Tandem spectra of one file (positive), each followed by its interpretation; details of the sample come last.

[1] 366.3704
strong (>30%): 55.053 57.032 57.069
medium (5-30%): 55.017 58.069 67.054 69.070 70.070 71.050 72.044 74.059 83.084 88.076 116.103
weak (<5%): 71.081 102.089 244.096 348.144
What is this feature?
Candidate ion formulas, none certain: C24H48NO+, score 0.84. Top candidate: [M+H]+ of C24H47NO. Under C24H48NO+: peaks explained: 88.076 C4H10NO+, 83.084 C6H11+, 74.059 C3H8NO+, 72.044 C3H6NO+, 71.050 C4H7O+, 69.070 C5H9+, 67.054 C5H7+, 57.069 C4H9+, 57.032 C3H5O+, 55.053 C4H7+, 55.017 C3H3O+. Observed at 3.4 min.

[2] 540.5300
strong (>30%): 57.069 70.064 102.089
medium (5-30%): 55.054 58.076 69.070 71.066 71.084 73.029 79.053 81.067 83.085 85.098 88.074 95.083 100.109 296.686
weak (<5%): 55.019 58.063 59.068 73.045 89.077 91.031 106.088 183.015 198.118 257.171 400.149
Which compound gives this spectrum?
By mass alone: 88.074 C4H10NO+, 83.085 C6H11+, 73.029 C3H5O2+, 71.084 C5H11+, 70.064 C4H8N+, 69.070 C5H9+, 57.069 C4H9+, 55.054 C4H7+. Observed at 3.5 min.

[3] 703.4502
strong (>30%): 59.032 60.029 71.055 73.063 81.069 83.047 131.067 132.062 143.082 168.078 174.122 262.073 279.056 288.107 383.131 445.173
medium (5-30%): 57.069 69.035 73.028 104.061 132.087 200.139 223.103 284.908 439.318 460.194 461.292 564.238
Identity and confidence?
By mass alone: 73.028 C3H5O2+, 57.069 C4H9+. Observed at 3.4 min.

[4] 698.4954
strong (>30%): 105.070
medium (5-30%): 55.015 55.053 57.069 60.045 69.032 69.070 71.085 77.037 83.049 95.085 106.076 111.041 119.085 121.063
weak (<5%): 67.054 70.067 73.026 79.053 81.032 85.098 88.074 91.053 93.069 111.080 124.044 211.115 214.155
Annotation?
By mass alone: 71.085 C5H11+, 69.070 C5H9+, 60.045 C2H6NO+, 57.069 C4H9+, 55.053 C4H7+. Observed at 3.3 min.

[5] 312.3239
strong (>30%): 55.054 [C4H7+] 57.069 [C4H9+] 72.045 [C3H6NO+]
medium (5-30%): 55.017 [C3H3O+] 56.016 58.027 [C2H4NO+] 60.079 [C3H10N+] 72.083 83.049 [C5H7O+] 100.073 128.107 [C7H14NO+ (loss of C13H28)] 157.062 166.071 200.084 261.915
Best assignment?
C20H42NO+; most likely C20H41NO as [M+H]+. No structure assigned. Likely class: Fatty Acyls. Confidence 0.94. Observed at 3.5 min.
Ranked candidates for C20H41NO [M+H]+: N,N-dimethyloctadecanamide, CCCCCCCCCCCCCCCCCC(=O)N(C)C 0.30; other 0.70

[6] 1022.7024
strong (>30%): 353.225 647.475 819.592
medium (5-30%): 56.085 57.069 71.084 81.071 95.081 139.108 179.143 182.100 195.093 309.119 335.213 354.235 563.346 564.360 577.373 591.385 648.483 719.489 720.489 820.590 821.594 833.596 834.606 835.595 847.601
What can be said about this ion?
By mass alone: 81.071 C6H9+, 57.069 C4H9+. Observed at 3.5 min.

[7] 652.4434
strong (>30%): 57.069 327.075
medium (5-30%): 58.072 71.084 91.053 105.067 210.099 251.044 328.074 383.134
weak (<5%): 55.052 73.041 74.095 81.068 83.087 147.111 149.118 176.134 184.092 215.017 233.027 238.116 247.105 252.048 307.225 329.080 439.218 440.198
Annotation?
By mass alone: 71.084 C5H11+, 57.069 C4H9+. Observed at 3.5 min.

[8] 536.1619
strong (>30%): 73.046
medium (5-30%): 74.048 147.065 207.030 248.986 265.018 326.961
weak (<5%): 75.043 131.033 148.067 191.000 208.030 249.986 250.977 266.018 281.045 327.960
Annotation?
Likely siloxane background ion. Confidence 0.95. Observed at 3.5 min.

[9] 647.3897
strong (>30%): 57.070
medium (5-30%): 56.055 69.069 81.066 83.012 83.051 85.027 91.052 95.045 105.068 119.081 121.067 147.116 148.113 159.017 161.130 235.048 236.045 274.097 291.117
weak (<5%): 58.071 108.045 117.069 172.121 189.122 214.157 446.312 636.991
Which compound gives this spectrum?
By mass alone: 69.069 C5H9+, 57.070 C4H9+. Observed at 3.2 min.

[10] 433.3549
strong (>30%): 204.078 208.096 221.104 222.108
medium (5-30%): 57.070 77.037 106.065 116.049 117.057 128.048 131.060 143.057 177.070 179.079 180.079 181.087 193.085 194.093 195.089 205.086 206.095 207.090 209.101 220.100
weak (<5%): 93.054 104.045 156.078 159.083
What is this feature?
C30H45N2+; most likely C30H44N2 as [M+H]+. No structure assigned. Much of the strong signal is not assigned to this ion. Observed at 3.5 min.

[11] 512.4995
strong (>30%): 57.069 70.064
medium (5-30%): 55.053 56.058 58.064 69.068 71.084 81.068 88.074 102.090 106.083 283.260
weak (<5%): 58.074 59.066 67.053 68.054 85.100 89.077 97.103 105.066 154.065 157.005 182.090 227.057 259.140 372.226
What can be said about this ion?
Candidate ion formulas, none certain: C32H66NO3+, score 0.70. Under C32H66NO3+: main product ions: 283.260 C18H35O2+, 102.090 C5H12NO+, 88.074 C4H10NO+, 85.100 C6H13+, 81.068 C6H9+, 70.064 C4H8N+, 58.064 C3H8N+, 57.069 C4H9+, 55.053 C4H7+. Observed at 3.4 min.

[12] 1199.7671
strong (>30%): 1199.762 [precursor]
medium (5-30%): 219.172
weak (<5%): 83.043 120.127 163.108 203.144 [C14H19O+] 220.175 221.175 259.170 281.046 332.156 457.306 476.000 565.236 682.428 701.373 766.777 866.527 899.578 899.621 900.578 900.639 901.605 921.572 922.574 923.581 1184.726
Which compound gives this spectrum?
Likely Antioxidant 1010, CC(C)(C)c1cc(CCC(=O)OCC(COC(=O)CCc2cc(C(C)(C)C)c(O)c(C(C)(C)C)c2)(COC(=O)CCc2cc(C(C)(C)C)c(O)c(C(C)(C)C)c2)COC(=O)CCc2cc(C(C)(C)C)c(O)c(C(C)(C)C)c2)cc(C(C)(C)C)c1O (C73H108O12, [M+Na]+). Confidence 0.89. Observed at 3.4 min.
Ranked candidates for C73H108O12 [M+Na]+: Antioxidant 1010, CC(C)(C)c1cc(CCC(=O)OCC(COC(=O)CCc2cc(C(C)(C)C)c(O)c(C(C)(C)C)c2)(COC(=O)CCc2cc(C(C)(C)C)c(O)c(C(C)(C)C)c2)COC(=O)CCc2cc(C(C)(C)C)c(O)c(C(C)(C)C)c2)cc(C(C)(C)C)c1O 0.89; other 0.11

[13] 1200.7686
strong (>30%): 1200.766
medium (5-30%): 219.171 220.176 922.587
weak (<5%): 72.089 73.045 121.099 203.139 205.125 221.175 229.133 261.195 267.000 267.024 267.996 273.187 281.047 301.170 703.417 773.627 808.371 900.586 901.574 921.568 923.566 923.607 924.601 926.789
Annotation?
Likely Antioxidant 1010, CC(C)(C)c1cc(CCC(=O)OCC(COC(=O)CCc2cc(C(C)(C)C)c(O)c(C(C)(C)C)c2)(COC(=O)CCc2cc(C(C)(C)C)c(O)c(C(C)(C)C)c2)COC(=O)CCc2cc(C(C)(C)C)c(O)c(C(C)(C)C)c2)cc(C(C)(C)C)c1O (C73H108O12, [M+Na]+). Likely class: Carboxylic acids and derivatives. The selected precursor is its M+1 isotope peak. Confidence 0.84. Observed at 3.4 min.

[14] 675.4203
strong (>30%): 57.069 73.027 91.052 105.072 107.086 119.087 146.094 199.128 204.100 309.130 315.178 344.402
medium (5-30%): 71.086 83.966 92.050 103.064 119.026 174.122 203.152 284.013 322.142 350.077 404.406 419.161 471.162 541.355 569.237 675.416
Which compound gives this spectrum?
By mass alone: 107.086 C8H11+, 92.050 C6H6N+, 73.027 C3H5O2+, 71.086 C5H11+, 57.069 C4H9+. Observed at 3.2 min.

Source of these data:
Species: Antarctic bacteria
Mass spectrometer: Agilent QTOF
This injection: treatment: sodium nitroprusside (SNP); medium: ES
Study: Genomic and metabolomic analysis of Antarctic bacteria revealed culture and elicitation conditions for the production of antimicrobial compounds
